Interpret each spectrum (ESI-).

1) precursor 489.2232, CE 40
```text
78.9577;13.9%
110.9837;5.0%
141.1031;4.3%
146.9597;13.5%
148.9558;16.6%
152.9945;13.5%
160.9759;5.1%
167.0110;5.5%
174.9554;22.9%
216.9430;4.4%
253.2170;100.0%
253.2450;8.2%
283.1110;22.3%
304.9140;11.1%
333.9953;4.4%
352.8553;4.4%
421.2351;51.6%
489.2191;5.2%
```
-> Ion C21H39NaO9P-, likely [M-H+HCOONa]- of C20H39O7P; structure open. Class: Glycerophospholipids. This ion alone may not settle the call. RT 11.7 min.
Peak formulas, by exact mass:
m/z 78.9577 O3P-
m/z 253.2170 C16H29O2-
m/z 421.2351 C20H38O7P- loss of CHNaO2
m/z 489.2191 precursor

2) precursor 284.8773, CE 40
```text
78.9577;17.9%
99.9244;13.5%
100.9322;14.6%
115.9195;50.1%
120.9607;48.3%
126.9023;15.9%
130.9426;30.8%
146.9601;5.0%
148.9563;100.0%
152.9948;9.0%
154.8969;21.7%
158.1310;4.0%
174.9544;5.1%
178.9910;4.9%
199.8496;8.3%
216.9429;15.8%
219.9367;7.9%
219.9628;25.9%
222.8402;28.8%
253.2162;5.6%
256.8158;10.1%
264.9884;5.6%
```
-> Reads as inorganic or metal-containing ion. The spectrum may be mixed. RT 11.7 min.

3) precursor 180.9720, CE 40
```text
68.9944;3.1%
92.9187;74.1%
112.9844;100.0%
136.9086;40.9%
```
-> Reads as inorganic or metal-containing ion. RT 11.7 min.

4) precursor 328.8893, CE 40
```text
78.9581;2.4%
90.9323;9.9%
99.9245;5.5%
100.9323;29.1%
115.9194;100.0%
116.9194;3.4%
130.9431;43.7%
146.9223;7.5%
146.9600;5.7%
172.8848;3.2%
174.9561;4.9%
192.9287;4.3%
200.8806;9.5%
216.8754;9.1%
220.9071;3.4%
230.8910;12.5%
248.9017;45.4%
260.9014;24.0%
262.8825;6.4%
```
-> Reads as inorganic or metal-containing ion. RT 11.7 min.

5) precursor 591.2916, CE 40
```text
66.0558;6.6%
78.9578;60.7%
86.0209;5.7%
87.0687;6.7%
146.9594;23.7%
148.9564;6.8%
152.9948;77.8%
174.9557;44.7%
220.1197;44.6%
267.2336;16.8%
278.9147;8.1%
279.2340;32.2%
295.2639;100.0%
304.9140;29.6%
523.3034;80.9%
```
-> Tentatively the lipid LPG 19:1 (C25H49O9P, [M-H+HCOONa]-). This ion alone may not settle the call. RT 11.7 min.
Peak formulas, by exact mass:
m/z 78.9578 O3P-
m/z 295.2639 C19H35O2-

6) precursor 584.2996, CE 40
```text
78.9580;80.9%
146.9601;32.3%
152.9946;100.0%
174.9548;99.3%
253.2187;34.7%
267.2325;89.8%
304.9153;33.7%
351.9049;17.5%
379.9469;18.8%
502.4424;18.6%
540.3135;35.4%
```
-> Best ion formula, uncertain: C29H47NO9P-. RT 11.7 min.

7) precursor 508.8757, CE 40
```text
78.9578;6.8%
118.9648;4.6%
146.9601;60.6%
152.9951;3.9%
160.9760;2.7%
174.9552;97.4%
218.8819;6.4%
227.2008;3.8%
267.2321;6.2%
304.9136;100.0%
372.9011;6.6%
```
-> Reads as inorganic or metal-containing ion. RT 11.7 min.

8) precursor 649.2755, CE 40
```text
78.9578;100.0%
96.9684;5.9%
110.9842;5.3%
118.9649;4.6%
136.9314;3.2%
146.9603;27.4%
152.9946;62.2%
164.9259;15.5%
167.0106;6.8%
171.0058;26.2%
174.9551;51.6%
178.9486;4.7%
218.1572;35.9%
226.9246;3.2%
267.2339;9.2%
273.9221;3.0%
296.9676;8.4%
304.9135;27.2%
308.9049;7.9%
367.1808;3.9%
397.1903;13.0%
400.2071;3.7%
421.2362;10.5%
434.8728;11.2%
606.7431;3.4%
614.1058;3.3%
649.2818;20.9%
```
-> Best ion formula, uncertain: C26H51O14P2-. RT 11.7 min.
Peak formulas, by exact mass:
m/z 78.9578 O3P-
m/z 96.9684 H2O4P-
m/z 110.9842 CH4O4P-
m/z 152.9946 C3H6O5P-
m/z 167.0106 C4H8O5P-
m/z 171.0058 C3H8O6P-
m/z 174.9551 CH5O6P2-
m/z 308.9049 C3H3O13P2-
m/z 397.1903 C17H35O6P2-

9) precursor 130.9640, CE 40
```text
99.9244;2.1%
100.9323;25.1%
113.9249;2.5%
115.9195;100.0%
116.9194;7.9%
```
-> Reads as inorganic or metal-containing ion. The spectrum may be mixed. RT 11.7 min.

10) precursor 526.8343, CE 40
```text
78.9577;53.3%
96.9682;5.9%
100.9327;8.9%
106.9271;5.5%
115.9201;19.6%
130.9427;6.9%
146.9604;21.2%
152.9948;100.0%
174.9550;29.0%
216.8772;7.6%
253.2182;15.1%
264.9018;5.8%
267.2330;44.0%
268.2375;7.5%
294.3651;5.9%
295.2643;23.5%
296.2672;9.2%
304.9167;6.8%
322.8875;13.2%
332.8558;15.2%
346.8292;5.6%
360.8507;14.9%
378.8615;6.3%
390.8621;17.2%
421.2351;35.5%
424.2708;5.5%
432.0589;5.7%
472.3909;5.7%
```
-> Reads as inorganic or metal-containing ion. The spectrum may be mixed. RT 11.7 min.

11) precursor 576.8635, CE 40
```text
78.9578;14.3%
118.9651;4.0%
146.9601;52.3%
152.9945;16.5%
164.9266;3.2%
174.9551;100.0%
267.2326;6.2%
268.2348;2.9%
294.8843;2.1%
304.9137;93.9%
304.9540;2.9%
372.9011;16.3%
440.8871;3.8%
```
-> Reads as inorganic or metal-containing ion. RT 11.7 min.

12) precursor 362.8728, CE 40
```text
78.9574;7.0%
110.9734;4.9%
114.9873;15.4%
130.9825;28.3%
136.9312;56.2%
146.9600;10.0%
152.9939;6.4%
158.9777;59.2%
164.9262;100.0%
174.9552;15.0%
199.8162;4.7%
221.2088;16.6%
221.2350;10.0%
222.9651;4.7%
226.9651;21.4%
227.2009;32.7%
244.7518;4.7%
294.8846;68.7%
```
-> Reads as inorganic or metal-containing ion. RT 11.7 min.

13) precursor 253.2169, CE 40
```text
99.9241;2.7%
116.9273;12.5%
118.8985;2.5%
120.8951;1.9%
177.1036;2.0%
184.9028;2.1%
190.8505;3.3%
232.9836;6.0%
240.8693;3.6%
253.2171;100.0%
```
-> Composition C16H29O2-; not identified further. May be an in-source fragment. RT 11.7 min.

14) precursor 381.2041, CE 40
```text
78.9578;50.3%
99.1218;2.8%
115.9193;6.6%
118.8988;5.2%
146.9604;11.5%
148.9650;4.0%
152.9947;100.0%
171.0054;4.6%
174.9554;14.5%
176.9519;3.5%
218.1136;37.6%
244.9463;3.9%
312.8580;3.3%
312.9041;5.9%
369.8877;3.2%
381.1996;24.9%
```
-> Likely the lipid LPA 14:0 (C17H35O7P, [M-H]-). The spectrum may be mixed. RT 11.7 min.
Peak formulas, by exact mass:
m/z 78.9578 O3P-
m/z 152.9947 C3H6O5P-
m/z 171.0054 C3H8O6P-
m/z 381.1996 precursor

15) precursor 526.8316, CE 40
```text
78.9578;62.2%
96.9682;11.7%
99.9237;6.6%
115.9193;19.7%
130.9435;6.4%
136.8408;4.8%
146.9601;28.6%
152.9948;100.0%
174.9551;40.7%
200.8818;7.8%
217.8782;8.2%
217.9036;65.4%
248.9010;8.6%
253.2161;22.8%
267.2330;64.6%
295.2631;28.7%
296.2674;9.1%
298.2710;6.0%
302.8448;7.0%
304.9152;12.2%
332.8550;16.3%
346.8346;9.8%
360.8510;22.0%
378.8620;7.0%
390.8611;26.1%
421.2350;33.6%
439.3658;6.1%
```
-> Reads as inorganic or metal-containing ion. RT 11.7 min.

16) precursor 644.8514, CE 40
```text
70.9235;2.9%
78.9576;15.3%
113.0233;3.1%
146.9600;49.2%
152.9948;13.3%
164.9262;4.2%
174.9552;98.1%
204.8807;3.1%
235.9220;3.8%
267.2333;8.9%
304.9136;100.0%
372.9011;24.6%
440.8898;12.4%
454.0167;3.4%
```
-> Reads as inorganic or metal-containing ion. RT 11.7 min.

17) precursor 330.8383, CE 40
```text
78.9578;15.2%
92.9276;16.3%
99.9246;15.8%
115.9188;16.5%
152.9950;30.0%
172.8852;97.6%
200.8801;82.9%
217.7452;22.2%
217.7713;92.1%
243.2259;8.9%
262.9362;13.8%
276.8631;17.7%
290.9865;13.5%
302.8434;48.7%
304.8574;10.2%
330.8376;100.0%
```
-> Reads as inorganic or metal-containing ion. RT 11.7 min.

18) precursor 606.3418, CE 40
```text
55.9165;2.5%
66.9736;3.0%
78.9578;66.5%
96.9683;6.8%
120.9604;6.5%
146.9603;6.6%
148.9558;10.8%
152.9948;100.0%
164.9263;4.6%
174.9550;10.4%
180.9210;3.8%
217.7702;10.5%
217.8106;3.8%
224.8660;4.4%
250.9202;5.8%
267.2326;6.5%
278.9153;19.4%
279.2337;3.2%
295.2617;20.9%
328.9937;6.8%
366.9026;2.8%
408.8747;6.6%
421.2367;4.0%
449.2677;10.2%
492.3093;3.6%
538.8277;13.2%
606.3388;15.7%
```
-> Ion C29H53NO10P-, likely [M-H]- of C29H54NO10P; structure open. Class: Glycerophospholipids. The spectrum may be mixed. RT 11.7 min.
Candidates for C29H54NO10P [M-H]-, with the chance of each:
0.13 CCCCCCCCCC=CCCCCCCCC(=O)OCC(O)COP(=O)(O)OCC(NC(=O)CCC)C(=O)O
0.05 CCCCCCCC=CCCCCCCCC(=O)OCC(O)COP(=O)(O)OCC(NC(=O)CCCCC)C(=O)O
0.05 CCCCCCCCC=CCCCCCCCCCC(=O)OCC(O)COP(=O)(O)OCC(NC(=O)CC)C(=O)O
0.05 CCCCCCCCCC=CCCCCCCCCCC(=O)OCC(O)COP(=O)(O)OCC(NC(C)=O)C(=O)O
0.72 something else
Peak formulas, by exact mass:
m/z 78.9578 O3P-
m/z 96.9683 H2O4P-
m/z 152.9948 C3H6O5P-
m/z 267.2326 C17H31O2-
m/z 295.2617 C19H35O2-
m/z 606.3388 precursor

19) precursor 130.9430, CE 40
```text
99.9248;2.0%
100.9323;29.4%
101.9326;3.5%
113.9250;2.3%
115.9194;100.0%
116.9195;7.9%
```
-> Reads as inorganic or metal-containing ion. RT 11.7 min.

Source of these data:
Organism or sample type: Edwardsiella tarda
Acquired on: Agilent 6470A
Medium: M9 minimal medium
Time: 5 h
Strain: ATCC 15947
Treatment: control (no arginine)
Material: Bacterial cells
Sample: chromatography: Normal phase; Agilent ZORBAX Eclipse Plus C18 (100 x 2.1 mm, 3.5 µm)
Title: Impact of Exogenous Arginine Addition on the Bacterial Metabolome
